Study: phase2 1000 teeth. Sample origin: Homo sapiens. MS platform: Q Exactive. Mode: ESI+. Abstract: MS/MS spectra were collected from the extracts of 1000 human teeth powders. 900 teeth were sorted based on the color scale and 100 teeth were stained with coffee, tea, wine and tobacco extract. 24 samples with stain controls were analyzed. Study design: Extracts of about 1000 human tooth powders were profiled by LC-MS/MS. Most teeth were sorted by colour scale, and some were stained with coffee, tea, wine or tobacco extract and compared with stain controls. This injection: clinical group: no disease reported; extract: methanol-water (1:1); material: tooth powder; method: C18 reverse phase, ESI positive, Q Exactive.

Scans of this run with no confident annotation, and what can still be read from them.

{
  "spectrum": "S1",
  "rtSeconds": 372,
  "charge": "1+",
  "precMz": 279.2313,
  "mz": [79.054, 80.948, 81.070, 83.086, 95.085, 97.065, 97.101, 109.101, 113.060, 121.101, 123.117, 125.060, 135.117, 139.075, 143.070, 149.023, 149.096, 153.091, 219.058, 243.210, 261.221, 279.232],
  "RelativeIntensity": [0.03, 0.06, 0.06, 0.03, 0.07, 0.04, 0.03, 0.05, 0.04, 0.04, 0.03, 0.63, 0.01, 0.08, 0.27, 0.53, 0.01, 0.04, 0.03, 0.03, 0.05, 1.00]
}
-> Ion formula probably C18H31O2+.

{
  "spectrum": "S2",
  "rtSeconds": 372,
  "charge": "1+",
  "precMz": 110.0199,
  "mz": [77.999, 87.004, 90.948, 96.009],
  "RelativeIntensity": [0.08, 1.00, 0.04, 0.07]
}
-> Likely magnesium adduct ion: MgC2H4N3O+. A better scan would help confirm this.

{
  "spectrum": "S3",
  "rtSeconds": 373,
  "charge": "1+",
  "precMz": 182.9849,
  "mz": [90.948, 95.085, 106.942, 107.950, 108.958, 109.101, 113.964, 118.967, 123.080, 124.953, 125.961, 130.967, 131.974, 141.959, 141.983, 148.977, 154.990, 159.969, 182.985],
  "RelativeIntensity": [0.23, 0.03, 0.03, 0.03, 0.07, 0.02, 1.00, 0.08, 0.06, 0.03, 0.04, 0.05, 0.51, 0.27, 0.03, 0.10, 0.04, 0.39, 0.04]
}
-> Likely inorganic or metal-containing ion.

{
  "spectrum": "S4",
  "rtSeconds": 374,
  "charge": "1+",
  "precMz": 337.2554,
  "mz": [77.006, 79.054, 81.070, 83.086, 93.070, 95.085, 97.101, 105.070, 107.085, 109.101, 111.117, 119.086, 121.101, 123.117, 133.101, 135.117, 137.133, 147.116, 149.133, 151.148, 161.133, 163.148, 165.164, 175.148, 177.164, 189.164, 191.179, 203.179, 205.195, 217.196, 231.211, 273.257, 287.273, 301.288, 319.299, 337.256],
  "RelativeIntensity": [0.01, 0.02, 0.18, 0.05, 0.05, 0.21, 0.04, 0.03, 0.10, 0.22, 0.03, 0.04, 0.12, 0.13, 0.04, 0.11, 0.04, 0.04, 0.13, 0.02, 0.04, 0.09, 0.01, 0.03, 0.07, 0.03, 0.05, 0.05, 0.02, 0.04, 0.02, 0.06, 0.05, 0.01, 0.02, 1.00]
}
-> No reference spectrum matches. Ranked ion formulas (unconfirmed): C21H37OS+ (score 0.89, explains 100%). If C21H37OS+: peaks explained: 287.273 C21H35+, 273.257 C20H33+, 231.211 C17H27+, 217.196 C16H25+, 205.195 C15H25+, 203.179 C15H23+, 191.179 C14H23+, 189.164 C14H21+, 177.164 C13H21+, 175.148 C13H19+, 165.164 C12H21+, 163.148 C12H19+, 161.133 C12H17+, 151.148 C11H19+, 149.133 C11H17+, 147.116 C11H15+, 137.133 C10H17+, 135.117 C10H15+, 133.101 C10H13+, 123.117 C9H15+, 121.101 C9H13+, 119.086 C9H11+, 111.117 C8H15+, 109.101 C8H13+, 107.085 C8H11+, 105.070 C8H9+, 97.101 C7H13+, 95.085 C7H11+, 93.070 C7H9+, 83.086 C6H11+, 81.070 C6H9+, 79.054 C6H7+, 77.006 C2H5OS+.

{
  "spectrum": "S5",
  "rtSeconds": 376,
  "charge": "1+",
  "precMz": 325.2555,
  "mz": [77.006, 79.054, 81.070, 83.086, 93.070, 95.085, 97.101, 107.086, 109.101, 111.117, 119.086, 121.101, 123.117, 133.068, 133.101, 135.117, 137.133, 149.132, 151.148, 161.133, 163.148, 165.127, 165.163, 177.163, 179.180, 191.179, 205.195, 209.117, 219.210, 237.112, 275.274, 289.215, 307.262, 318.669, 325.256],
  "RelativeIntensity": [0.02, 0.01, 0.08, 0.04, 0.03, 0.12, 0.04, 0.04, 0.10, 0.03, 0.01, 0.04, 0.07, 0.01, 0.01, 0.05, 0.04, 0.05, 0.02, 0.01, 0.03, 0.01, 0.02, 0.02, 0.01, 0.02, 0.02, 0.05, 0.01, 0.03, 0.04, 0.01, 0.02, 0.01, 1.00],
  "annotation": ["C2H5OS+", "C6H7+", "C6H9+", "C6H11+", "C7H9+", "C7H11+", "C7H13+", "C8H11+", "C8H13+", "C8H15+", "C9H11+", "C9H13+", "C9H15+", "C6H13OS+", "C10H13+", "C10H15+", "C10H17+", "C11H17+", "C11H19+", "C12H17+", "C12H19+", "C11H17O+", "C12H21+", "C13H21+", "C13H23+", "C14H23+", "C15H25+", "", "C16H27+", "", "C20H35+ loss of H2OS", "", "", "", "precursor"]
}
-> Ion formula probably C20H37OS+.

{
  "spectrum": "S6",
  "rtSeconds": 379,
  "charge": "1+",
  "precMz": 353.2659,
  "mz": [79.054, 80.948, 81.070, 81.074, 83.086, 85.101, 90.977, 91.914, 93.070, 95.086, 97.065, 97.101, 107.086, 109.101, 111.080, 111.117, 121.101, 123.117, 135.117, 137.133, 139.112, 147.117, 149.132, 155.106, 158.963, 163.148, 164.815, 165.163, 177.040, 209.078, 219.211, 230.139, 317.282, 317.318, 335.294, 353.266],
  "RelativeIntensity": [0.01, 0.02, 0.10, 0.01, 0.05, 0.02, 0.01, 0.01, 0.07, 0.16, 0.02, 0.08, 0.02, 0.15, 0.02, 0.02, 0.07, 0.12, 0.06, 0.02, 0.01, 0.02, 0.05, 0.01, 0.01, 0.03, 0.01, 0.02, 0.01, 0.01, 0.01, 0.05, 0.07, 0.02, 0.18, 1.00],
  "annotation": ["C6H7+", "", "C6H9+", "", "C6H11+", "C6H13+", "", "", "C7H9+", "C7H11+", "C6H9O+", "C7H13+", "C8H11+", "C8H13+", "C7H11O+", "C8H15+", "C9H13+", "C9H15+", "C10H15+", "C10H17+", "C9H15O+", "C11H15+", "C11H17+", "C9H15O2+", "", "C12H19+", "", "", "", "", "C16H27+", "", "", "", "", "precursor"]
}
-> The ion is C19H38NaO4+. A better scan would help confirm this.

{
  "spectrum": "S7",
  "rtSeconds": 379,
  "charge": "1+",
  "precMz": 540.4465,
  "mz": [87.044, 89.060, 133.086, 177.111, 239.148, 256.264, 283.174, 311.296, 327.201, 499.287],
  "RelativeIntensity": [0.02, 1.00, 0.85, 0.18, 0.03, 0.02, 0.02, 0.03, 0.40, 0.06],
  "annotation": ["", "", "", "", "", "", "", "", "C14H31O8+", ""]
}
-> Tentatively CCCCCCCCCCCCCCOCCOCCOCCOCCOCCOCCOCCO or a related isomer (C28H58O8, [M+NH4]+). Likely class: Organooxygen compounds.
Ranked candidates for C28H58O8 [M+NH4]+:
  CCCCCCCCCCCCCCOCCOCCOCCOCCOCCOCCOCCO, p=60%
  not listed, p=40%

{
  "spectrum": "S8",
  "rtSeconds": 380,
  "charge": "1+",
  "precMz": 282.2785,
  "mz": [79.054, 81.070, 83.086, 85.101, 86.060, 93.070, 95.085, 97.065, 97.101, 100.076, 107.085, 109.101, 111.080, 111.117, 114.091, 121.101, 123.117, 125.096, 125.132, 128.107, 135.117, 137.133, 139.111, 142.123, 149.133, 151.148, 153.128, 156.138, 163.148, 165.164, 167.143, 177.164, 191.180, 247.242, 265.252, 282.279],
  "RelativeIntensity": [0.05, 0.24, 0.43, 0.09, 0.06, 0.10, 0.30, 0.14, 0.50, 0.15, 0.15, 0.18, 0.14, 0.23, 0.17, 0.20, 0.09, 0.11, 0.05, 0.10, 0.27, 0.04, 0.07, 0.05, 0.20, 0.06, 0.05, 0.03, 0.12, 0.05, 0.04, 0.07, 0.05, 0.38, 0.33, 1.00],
  "annotation": ["C6H7+", "C6H9+", "C6H11+", "C6H13+", "C4H8NO+", "C7H9+", "C7H11+", "C6H9O+", "C7H13+", "C5H10NO+", "C8H11+", "C8H13+", "C7H11O+", "C8H15+", "C6H12NO+", "C9H13+", "C9H15+", "C8H13O+", "C9H17+", "C7H14NO+", "C10H15+", "C10H17+", "C9H15O+", "C8H16NO+", "C11H17+", "C11H19+", "C10H17O+", "C9H18NO+", "", "C12H21+", "C11H19O+", "", "", "C18H31+ loss of H2O + NH3", "C18H33O+ loss of NH3", "precursor"]
}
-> Tentatively the lipid FA 18:1 amide (C18H35NO, [M+H]+).

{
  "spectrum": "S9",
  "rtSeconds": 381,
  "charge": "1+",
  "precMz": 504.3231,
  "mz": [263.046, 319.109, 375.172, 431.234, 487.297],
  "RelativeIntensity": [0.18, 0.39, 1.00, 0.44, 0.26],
  "annotation": ["C13H12O4P+", "C17H20O4P+", "C21H28O4P+", "C25H36O4P+ loss of C4H11N", "C29H44O4P+ loss of NH3"]
}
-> [M+NH4]+ of C29H43O4P; best candidate, uncertain: CC(C)(C)c1cc2c(c(C(C)(C)C)c1)OP(=O)(O)Oc1c(cc(C(C)(C)C)cc1C(C)(C)C)C2.
Ranked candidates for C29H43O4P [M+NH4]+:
  CC(C)(C)c1cc2c(c(C(C)(C)C)c1)OP(=O)(O)Oc1c(cc(C(C)(C)C)cc1C(C)(C)C)C2, p=63%
  not listed, p=37%

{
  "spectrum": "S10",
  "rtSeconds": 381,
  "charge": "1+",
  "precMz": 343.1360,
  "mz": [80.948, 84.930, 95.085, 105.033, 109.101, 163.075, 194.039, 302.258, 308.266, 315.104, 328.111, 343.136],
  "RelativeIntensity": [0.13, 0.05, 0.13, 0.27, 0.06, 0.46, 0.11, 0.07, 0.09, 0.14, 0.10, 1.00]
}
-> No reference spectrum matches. Ranked ion formulas (unconfirmed): C20H23O3S+ (score 0.53, explains 71%); C14H24NaO8+ (score 0.39, explains 63%). If C20H23O3S+: fragment formulas: 315.104 C18H19O3S+, 163.075 C10H11O2+, 109.101 C8H13+, 105.033 C7H5O+, 95.085 C7H11+.

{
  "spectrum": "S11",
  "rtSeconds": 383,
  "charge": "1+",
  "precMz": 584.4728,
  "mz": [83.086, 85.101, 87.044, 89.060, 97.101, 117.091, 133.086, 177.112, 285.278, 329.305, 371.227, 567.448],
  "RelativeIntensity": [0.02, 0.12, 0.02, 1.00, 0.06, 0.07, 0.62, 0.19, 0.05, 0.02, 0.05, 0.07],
  "annotation": ["", "C6H13+", "", "C4H9O2+", "C7H13+", "C6H13O2+", "C6H13O3+", "C8H17O4+", "C18H37O2+", "", "C16H35O9+", "C30H63O9+ loss of NH3"]
}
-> Tentatively CCCCCCCCCCCCCCOCCOCCOCCOCCOCCOCCOCCOCCO or a related isomer (C30H62O9, [M+NH4]+). Likely class: Organooxygen compounds.
Ranked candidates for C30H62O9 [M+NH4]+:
  CCCCCCCCCCCCCCOCCOCCOCCOCCOCCOCCOCCOCCO, p=65%
  not listed, p=35%

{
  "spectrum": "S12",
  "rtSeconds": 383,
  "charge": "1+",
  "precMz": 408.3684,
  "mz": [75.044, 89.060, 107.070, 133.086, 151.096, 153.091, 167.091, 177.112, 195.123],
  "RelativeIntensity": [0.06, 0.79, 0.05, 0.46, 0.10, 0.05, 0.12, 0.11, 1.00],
  "annotation": ["C3H7O2+", "", "C4H11O3+", "", "C6H15O4+", "C9H13O2+", "C6H15O5+", "", "C8H19O5+"]
}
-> Tentatively 2-[2-[2-(2-tetradecoxyethoxy)ethoxy]ethoxy]ethanol, CCCCCCCCCCCCCCOCCOCCOCCOCCO or a related isomer (C22H46O5, [M+NH4]+). Likely class: Organooxygen compounds.
Ranked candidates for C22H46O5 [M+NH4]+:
  2-[2-[2-(2-tetradecoxyethoxy)ethoxy]ethoxy]ethanol, CCCCCCCCCCCCCCOCCOCCOCCOCCO, p=63%
  not listed, p=37%

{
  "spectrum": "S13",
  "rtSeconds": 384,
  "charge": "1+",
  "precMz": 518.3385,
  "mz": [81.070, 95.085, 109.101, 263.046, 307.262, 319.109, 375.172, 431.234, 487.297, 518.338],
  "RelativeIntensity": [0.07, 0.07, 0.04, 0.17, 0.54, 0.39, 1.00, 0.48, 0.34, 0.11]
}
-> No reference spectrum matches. Ranked ion formulas (unconfirmed): C30H49NO4P+ (score 0.41, explains 100%). Losses from the precursor: CH5N to 487.297. By mass alone: 95.085 C7H11+, 81.070 C6H9+.

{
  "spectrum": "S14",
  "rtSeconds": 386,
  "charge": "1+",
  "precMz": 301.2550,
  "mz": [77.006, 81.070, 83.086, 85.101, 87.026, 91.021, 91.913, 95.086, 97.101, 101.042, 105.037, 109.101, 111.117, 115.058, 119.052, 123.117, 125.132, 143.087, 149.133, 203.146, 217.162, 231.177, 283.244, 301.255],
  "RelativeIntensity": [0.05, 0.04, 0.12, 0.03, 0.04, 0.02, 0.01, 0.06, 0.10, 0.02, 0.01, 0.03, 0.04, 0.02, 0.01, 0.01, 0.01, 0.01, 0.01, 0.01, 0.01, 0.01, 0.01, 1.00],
  "annotation": ["C2H5OS+", "C6H9+", "C6H11+", "C6H13+", "C4H7S+", "C3H7OS+", "", "C7H11+", "C7H13+", "C5H9S+", "C4H9OS+", "C8H13+", "C8H15+", "C6H11S+", "C5H11OS+", "C9H15+", "C9H17+", "", "C11H17+", "C11H23OS+ loss of C7H14", "C12H25OS+ loss of C6H12", "C13H27OS+ loss of C5H10", "C18H35S+ loss of H2O", "precursor"]
}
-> Likely formula C18H36OS ([M+H]+, ion C18H37OS+).

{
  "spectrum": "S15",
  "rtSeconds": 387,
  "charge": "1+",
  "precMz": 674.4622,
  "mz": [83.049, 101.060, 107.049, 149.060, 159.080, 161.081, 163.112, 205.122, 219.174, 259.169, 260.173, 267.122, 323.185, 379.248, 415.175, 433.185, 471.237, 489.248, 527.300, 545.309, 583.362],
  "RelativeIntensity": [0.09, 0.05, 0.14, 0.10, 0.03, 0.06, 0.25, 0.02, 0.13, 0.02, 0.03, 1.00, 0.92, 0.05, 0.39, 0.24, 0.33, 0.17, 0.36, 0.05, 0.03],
  "annotation": ["C5H7O+", "C5H9O2+", "C7H7O+ hydroxybenzyl", "C9H9O2+", "", "C7H13O4+", "C11H15O+", "", "C15H23O+ (piece *Cc1cc(C(C)(C)C)c(O)c(C(C)(C)C)c1)", "", "", "C14H19O5+", "C18H27O5+", "C22H35O5+", "", "C23H29O8+", "", "C27H37O8+", "", "C31H45O8+", ""]
}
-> [M+NH4]+ of C39H60O8, probably CC(C)(C)c1cc(CCC(=O)OCC(CO)(CO)COC(=O)CCc2cc(C(C)(C)C)c(O)c(C(C)(C)C)c2)cc(C(C)(C)C)c1O. Likely class: Benzene and substituted derivatives.
Ranked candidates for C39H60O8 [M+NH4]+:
  CC(C)(C)c1cc(CCC(=O)OCC(CO)(CO)COC(=O)CCc2cc(C(C)(C)C)c(O)c(C(C)(C)C)c2)cc(C(C)(C)C)c1O, p=77%
  not listed, p=23%

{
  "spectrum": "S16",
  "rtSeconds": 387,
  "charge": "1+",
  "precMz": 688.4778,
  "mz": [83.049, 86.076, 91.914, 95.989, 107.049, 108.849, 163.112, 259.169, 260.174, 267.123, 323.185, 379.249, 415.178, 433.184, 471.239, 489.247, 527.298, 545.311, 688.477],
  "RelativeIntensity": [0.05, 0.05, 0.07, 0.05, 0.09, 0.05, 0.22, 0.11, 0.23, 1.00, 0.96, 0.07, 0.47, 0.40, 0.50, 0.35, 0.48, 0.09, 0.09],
  "annotation": ["C5H7O+", "", "", "", "C7H7O+", "", "C11H15O+", "C17H23O2+", "", "C14H19O5+", "C18H27O5+", "C22H35O5+", "", "C23H29O8+", "", "C27H37O8+", "", "C31H45O8+", "precursor"]
}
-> Likely formula C40H62O8 ([M+NH4]+, ion C40H66NO8+). Likely class: Benzene and substituted derivatives.
